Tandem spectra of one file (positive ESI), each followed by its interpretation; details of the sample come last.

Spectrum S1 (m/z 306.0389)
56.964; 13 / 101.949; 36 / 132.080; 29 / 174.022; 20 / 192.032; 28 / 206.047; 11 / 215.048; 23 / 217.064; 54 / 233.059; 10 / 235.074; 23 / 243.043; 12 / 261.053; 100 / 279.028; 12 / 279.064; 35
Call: Neutral losses: HCN to 279.028. No confident formula. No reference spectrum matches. Elutes at 396 s.

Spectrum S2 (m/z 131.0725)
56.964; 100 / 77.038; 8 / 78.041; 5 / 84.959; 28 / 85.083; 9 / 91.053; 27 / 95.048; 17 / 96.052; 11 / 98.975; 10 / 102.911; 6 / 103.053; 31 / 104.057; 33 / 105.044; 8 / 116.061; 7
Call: Fragments with one fitting formula: 103.053 C8H7+, 91.053 C7H7+, 77.038 C6H5+. Possible markers: 91.053 (benzyl or tropylium). No confident formula. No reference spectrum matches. Elutes at 396 s.

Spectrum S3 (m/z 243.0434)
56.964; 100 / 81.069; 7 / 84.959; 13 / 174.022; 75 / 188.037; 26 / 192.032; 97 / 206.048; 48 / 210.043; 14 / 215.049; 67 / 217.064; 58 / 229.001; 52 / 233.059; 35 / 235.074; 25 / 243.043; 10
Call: Probably not a sample metabolite as such: calcium adduct ion, CaC11H11N2O2+. Elutes at 396 s.

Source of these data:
Species: Homo sapiens
Mass spectrometer: Orbitrap Fusion Lumos
Sample metadata: material: plasma (NIST RM 8231 suite); extract: cold ethanol protein precipitation; group: suite 2 material B; method: C18 HSS T3, positive mode
Study: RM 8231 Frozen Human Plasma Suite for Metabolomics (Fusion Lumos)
